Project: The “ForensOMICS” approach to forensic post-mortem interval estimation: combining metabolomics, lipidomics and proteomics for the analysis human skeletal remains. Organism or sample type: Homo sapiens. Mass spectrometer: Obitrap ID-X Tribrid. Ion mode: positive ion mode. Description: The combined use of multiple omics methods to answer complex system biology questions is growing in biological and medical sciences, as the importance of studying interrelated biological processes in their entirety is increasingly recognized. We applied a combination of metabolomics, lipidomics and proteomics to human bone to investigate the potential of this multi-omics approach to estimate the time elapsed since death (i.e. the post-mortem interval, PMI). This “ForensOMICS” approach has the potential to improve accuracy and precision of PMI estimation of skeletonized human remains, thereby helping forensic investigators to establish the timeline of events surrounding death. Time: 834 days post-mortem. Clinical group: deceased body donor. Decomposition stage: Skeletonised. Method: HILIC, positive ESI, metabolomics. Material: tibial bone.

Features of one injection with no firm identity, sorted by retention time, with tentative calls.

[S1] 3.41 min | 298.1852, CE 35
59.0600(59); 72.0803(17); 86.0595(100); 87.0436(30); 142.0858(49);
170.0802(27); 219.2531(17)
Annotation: The ion is C12H28NO7+. A better scan would help confirm this. The spectrum may be mixed.
Annotated peaks: 87.0436 C4H7O2+

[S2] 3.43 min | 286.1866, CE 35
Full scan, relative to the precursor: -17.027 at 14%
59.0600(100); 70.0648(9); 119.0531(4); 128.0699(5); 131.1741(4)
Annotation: Best ion formula, uncertain: C12H24N5O3+.
Annotated peaks: 59.0600 C2H7N2+; 70.0648 C4H8N+; 128.0699 C6H10NO2+ (loss of C6H14N4O)

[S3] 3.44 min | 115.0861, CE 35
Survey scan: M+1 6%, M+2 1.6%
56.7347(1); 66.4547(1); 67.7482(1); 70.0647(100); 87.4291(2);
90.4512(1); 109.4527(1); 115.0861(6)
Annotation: Ion C5H11N2O+, likely [M+H]+ of C5H10N2O; structure open. A better scan would help confirm this.
Possible structures for C5H10N2O [M+H]+ (probability): prolinamide, NC(=O)C1CCCN1: 10%; 3-aminopiperidin-2-one, NC1CCCNC1=O: 4%; none of these: 86%
Annotated peaks: 70.0647 C4H8N+ (loss of CH3NO); 115.0861 C5H11N2O+ precursor

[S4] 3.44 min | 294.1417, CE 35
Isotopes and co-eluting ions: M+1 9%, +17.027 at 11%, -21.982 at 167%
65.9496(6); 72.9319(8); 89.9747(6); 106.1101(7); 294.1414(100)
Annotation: The ion is C12H21N3NaO4+. Another ion of the same compound would help confirm this.

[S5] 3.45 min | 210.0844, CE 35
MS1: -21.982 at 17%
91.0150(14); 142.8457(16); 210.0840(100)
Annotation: Best ion formula, uncertain: C7H13N3NaO3+. Another ion of the same compound would help confirm this.

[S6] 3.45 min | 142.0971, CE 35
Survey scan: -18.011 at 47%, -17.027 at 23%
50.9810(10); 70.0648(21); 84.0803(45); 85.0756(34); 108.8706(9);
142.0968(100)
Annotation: Ion C6H12N3O+, likely [M+H]+ of C6H11N3O; structure open.
Possible structures for C6H11N3O [M+H]+ (probability): 3-propan-2-yl-2,5-dihydro-1H-1,2,4-triazin-6-one, CC(C)C1=NCC(=O)NN1: 15%; 1-oxa-2,8,10-triazaspiro[4.5]dec-2-ene, C1=NOC2(C1)CCNCN2: 8%; 1,2,3,4,4a,6,7,7a-octahydropyrrolo[3,4-b]pyrazin-5-one, O=C1NCC2NCCNC12: 4%; none of these: 73%
Annotated peaks: 70.0648 C4H8N+ (loss of C2H4N2O); 84.0803 C5H10N+ (loss of CH2N2O); 85.0756 C4H9N2+ (loss of C2H3NO); 142.0968 C6H12N3O+ precursor

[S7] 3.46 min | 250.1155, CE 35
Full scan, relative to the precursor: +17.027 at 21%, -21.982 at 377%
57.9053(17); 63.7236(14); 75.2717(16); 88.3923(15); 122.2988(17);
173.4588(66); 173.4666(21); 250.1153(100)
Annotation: The ion is C10H17N3NaO3+. Another ion of the same compound would help confirm this. Some main peaks are unassigned, so the spectrum may be mixed.

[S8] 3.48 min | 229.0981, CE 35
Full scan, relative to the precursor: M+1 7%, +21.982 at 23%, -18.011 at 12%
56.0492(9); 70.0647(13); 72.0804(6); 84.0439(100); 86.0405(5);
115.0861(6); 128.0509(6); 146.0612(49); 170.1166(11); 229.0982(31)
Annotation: No confident formula. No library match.

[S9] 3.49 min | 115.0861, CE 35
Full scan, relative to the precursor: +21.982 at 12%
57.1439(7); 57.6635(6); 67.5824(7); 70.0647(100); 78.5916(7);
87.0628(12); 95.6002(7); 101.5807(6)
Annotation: The ion is C5H11N2O+. May be an in-source fragment.
Annotated peaks: 70.0647 C4H8N+ (loss of CH3NO)

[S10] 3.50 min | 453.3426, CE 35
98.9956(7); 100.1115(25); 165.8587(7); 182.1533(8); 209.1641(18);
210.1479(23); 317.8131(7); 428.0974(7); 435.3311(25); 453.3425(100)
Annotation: The ion is C24H45N4O4+. Class: Lactams. A better scan would help confirm this.
Annotated peaks: 100.1115 C6H14N+; 182.1533 C11H20NO+; 209.1641 C12H21N2O+; 210.1479 C12H20NO2+; 435.3311 C24H43N4O3+ (loss of H2O); 453.3425 C24H45N4O4+ precursor

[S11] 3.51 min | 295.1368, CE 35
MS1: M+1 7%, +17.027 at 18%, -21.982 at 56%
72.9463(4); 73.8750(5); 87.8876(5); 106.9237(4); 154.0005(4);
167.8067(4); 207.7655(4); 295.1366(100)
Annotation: The ion is C11H20N4NaO4+. Another ion of the same compound would help confirm this.

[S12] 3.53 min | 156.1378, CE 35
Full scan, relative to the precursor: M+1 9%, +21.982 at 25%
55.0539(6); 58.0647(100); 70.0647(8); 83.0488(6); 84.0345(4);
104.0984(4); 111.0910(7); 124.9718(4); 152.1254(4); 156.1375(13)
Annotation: [M+H]+ of C9H17NO, probably Triacetonamine, CC1(C)CC(=O)CC(C)(C)N1.
Possible structures for C9H17NO [M+H]+ (probability): Triacetonamine, CC1(C)CC(=O)CC(C)(C)N1: 83%; none of these: 17%
Annotated peaks: 55.0539 C4H7+ (loss of C5H11NO); 58.0647 C3H8N+ (loss of C6H10O); 70.0647 C4H8N+ (loss of C5H10O); 83.0488 C5H7O+ (loss of C4H11N); 156.1375 C9H18NO+ precursor

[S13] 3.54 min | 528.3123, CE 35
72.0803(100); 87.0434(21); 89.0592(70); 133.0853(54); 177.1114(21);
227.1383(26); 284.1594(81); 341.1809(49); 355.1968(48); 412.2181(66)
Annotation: No confident formula. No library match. The spectrum may be mixed.

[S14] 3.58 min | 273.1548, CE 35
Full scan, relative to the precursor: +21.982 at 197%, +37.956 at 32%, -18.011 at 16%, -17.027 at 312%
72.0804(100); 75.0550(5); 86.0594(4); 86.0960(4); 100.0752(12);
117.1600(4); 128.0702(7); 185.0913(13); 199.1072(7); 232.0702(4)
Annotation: Ion C11H21N4O4+, likely [M+H]+ of C11H20N4O4; structure open.
Possible structures for C11H20N4O4 [M+H]+ (probability): CC(NC(=O)C(NC=O)C(C)C)C(=O)NCC(N)=O (in silico): 13%; none of these: 87%
Annotated peaks: 72.0804 C4H10N+; 75.0550 C2H7N2O+ (loss of C9H14N2O3); 86.0594 C4H8NO+ (loss of C7H13N3O3); 100.0752 C5H10NO+ (loss of C6H11N3O3); 128.0702 C6H10NO2+ (loss of C5H11N3O2); 185.0913 C8H13N2O3+ (loss of C3H8N2O); 199.1072 C9H15N2O3+ (loss of C2H6N2O)

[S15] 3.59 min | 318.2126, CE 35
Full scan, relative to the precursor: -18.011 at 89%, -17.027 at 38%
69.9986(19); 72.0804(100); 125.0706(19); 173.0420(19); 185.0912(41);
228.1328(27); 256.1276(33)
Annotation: No confident formula. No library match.

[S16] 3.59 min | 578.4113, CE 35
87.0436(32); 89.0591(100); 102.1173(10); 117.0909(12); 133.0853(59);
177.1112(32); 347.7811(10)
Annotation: No confident formula. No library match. The spectrum may be mixed.

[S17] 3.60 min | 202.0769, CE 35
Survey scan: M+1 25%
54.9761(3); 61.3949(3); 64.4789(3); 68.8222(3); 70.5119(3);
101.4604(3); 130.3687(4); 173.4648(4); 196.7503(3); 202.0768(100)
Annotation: Reads as inorganic or metal-containing ion. A better scan would help confirm this.

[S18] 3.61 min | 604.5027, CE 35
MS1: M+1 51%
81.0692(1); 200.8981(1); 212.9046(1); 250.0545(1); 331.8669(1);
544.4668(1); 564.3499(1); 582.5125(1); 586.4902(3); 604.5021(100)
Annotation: Mass differences fit H2O to 586.4902. No confident formula. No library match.

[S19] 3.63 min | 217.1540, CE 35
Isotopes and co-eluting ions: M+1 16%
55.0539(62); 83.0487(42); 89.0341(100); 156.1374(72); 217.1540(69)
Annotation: Ion C10H21N2O3+, likely [M+H]+ of C10H20N2O3; structure open.
Annotated peaks: 55.0539 C4H7+ (loss of C6H14N2O3); 83.0487 C5H7O+ (loss of C5H14N2O2); 89.0341 C2H5N2O2+ (loss of C8H16O); 156.1374 C9H18NO+ (loss of CH3NO2); 217.1540 C10H21N2O3+ precursor

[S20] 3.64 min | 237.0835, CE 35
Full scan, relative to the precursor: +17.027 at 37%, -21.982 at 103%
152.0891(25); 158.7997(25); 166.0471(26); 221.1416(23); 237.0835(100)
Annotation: Best ion formula, uncertain: C9H14N2NaO4+. A better scan would help confirm this.

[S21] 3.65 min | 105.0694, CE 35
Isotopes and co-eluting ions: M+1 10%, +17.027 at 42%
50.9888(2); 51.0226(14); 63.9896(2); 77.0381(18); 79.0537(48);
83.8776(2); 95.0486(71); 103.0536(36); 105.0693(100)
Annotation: The ion is C8H9+.

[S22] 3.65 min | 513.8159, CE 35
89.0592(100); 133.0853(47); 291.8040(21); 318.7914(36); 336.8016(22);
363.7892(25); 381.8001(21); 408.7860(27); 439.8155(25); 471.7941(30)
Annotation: Reads as inorganic or metal-containing ion. The spectrum may be mixed.

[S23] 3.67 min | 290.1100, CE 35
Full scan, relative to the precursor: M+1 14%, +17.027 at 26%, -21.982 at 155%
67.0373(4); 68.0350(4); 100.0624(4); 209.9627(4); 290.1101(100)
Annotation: The ion is C12H17N3NaO4+. Another ion of the same compound would help confirm this.

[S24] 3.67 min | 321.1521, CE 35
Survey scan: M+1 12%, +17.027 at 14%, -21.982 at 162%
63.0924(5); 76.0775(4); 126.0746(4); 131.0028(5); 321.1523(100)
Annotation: The ion is C13H22N4NaO4+. Another ion of the same compound would help confirm this.

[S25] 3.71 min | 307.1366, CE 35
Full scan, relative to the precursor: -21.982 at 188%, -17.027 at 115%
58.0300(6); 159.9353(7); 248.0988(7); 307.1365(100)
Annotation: Best ion formula, uncertain: C12H20N4NaO4+.

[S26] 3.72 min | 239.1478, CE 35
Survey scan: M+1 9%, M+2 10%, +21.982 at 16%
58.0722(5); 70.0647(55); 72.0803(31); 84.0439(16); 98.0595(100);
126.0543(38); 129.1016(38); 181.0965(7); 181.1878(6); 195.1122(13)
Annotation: No confident formula. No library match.

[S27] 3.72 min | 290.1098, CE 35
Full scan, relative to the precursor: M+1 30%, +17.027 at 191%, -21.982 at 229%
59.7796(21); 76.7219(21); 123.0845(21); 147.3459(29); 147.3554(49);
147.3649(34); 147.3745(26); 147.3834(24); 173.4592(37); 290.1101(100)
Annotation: The ion is C12H17N3NaO4+. Another ion of the same compound would help confirm this. Some main peaks are unassigned, so the spectrum may be mixed.

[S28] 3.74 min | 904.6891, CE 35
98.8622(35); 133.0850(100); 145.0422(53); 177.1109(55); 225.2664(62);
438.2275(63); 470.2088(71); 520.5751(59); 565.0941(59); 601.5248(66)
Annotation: Best ion formula, uncertain: C46H98NO15+. A better scan would help confirm this.

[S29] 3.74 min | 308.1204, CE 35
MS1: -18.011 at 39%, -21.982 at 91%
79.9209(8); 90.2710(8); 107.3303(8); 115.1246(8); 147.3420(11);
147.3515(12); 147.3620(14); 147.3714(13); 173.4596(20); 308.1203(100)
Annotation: The ion is C12H19N3NaO5+. Another ion of the same compound would help confirm this.

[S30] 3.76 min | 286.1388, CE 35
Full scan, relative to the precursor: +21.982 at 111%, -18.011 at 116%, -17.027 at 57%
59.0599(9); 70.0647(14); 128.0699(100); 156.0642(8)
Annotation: Ion C12H20N3O5+, likely [M+H]+ of C12H19N3O5; structure open. Class: Carboxylic acids and derivatives.
Annotated peaks: 59.0599 C2H7N2+; 70.0647 C4H8N+; 128.0699 C6H10NO2+ (loss of C6H10N2O3); 156.0642 C7H10NO3+ (loss of C5H10N2O2)

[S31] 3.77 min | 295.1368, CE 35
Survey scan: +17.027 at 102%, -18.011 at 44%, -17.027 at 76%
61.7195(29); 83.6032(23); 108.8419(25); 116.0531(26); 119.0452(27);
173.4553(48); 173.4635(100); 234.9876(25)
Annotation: Best ion formula, uncertain: C11H20N4NaO4+. Another ion of the same compound would help confirm this. Some main peaks are unassigned, so the spectrum may be mixed.

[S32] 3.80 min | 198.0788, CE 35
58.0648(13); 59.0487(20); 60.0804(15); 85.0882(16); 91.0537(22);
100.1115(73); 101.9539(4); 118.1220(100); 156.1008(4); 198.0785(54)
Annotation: Best ion formula, uncertain: C6H16NO4S+. Class: Organic sulfuric acids and derivatives.
Possible structures for C6H16NO4S [M]+ (probability): CC(C[N+](C)(C)C)OS(=O)(=O)O (in silico): 21%; none of these: 79%
Annotated peaks: 58.0648 C3H8N+ (loss of C3H8O4S); 59.0487 C3H7O+ (loss of C3H9NO3S); 60.0804 C3H10N+ (loss of C3H6O4S); 100.1115 C6H14N+ (loss of H2O4S); 118.1220 C6H16NO+ (loss of SO3); 198.0785 C6H16NO4S+ precursor

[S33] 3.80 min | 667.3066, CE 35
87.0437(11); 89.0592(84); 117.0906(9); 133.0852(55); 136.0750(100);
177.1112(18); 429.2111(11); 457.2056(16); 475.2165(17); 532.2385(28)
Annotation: Best ion formula, uncertain: C28H48N6NaO9S+. This spectrum alone may not be enough to confirm it. The spectrum may be mixed.
Annotated peaks: 87.0437 C4H7O2+; 89.0592 C4H9O2+; 117.0906 C6H13O2+; 133.0852 C6H13O3+; 136.0750 C8H10NO+; 177.1112 C8H17O4+

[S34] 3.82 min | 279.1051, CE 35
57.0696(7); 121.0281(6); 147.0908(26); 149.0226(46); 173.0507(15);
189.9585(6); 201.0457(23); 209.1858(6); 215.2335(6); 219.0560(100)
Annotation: No confident formula. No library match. The spectrum may be mixed.
